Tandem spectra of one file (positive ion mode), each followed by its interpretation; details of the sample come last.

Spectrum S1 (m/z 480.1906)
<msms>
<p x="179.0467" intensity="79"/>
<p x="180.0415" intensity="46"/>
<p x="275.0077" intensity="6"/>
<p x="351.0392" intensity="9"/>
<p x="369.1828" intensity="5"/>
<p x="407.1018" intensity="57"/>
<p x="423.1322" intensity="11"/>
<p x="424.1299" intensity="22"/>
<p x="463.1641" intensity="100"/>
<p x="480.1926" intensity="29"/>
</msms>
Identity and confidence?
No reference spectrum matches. No formula scored well. Losses from the precursor: NH3 to 463.1641, C4H8 to 424.1299. It comes off at 4.2 min.

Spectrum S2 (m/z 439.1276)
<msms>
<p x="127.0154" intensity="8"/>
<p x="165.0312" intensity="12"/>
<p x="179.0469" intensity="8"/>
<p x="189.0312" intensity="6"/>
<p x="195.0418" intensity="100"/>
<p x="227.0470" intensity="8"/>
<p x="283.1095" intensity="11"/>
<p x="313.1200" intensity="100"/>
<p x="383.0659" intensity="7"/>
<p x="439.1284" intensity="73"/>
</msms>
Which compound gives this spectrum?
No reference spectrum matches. Candidate ion formulas, none certain: C17H29O9P2+ (score 0.15, explains 100%). It comes off at 4.3 min.

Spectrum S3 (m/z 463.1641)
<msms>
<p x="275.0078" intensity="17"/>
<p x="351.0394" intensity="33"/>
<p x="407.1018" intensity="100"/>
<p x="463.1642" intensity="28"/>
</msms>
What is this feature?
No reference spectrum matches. Candidate ion formulas, none certain: C20H33O8P2+ (score 0.17, explains 100%). Losses from the precursor: C4H8 to 407.1018. It comes off at 4.3 min.

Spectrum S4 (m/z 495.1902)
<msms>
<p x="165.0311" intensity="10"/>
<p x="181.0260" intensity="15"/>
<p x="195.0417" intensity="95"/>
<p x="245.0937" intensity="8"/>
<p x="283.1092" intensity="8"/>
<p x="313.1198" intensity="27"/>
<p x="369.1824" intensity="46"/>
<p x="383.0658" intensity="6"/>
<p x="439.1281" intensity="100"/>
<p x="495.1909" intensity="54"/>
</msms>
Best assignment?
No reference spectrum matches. Candidate ion formulas, none certain: C21H37O9P2+ (score 0.55, explains 100%). The first would be C21H36O9P2 as [M+H]+. If C21H37O9P2+: assigned ions: 439.1281 C17H29O9P2+, 383.0658 C13H21O9P2+, 369.1824 C19H30O5P+, 313.1198 C15H22O5P+, 283.1092 C14H20O4P+, 245.0937 C11H18O4P+, 195.0417 C6H12O5P+, 181.0260 C5H10O5P+, 165.0311 C5H10O4P+. Losses from the precursor: C4H8 to 439.1281. It comes off at 4.4 min.

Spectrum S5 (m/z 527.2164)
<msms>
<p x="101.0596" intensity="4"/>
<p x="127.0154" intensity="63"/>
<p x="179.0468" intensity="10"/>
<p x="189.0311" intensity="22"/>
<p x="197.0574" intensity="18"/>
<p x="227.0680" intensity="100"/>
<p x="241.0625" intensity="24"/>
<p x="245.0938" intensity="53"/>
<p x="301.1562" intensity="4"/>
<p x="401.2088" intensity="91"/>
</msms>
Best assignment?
Likely formula C22H40O10P2 ([M+H]+, ion C22H41O10P2+). Confidence 0.81. It comes off at 4.4 min.
Candidates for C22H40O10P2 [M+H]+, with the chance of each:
- COP(=O)(OC)OCC(CO)(CO)COP(=O)(OC)Oc1ccc(C(C)(C)C)cc1C(C)(C)C (in silico) 0.14
- other 0.86
Peak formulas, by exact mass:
- m/z 127.0154 C2H8O4P+
- m/z 179.0468 C6H12O4P+
- m/z 189.0311 C7H10O4P+
- m/z 197.0574 C6H14O5P+
- m/z 227.0680 C7H16O6P+
- m/z 241.0625 C11H14O4P+
- m/z 245.0938 C11H18O4P+
- m/z 401.2088 C20H34O6P+ (loss of C2H7O4P)

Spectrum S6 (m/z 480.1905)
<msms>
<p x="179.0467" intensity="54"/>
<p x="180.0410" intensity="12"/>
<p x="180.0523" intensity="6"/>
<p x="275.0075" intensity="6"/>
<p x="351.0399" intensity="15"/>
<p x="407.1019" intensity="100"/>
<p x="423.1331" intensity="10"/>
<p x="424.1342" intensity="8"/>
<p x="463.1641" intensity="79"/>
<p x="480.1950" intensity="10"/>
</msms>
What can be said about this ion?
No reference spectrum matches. No formula scored well. Losses from the precursor: NH3 to 463.1641. It comes off at 4.4 min.

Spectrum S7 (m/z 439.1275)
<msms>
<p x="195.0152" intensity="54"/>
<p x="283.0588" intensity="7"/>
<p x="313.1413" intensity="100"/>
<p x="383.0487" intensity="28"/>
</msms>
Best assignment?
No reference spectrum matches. Candidate ion formulas, none certain: C18H23N4O7S+ (score 0.09, explains 75%). It comes off at 4.4 min.

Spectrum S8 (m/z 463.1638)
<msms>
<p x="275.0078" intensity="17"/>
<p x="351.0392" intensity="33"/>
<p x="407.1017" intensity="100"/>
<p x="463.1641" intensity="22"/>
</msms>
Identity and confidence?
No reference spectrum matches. Candidate ion formulas, none certain: C20H33O8P2+ (score 0.34, explains 100%). Losses from the precursor: C4H8 to 407.1017. It comes off at 4.4 min.

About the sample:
Instrument: LTQ Velos ETD
Method: lipidomics LC-MS/MS positive mode
Run type: pooled QC
Title: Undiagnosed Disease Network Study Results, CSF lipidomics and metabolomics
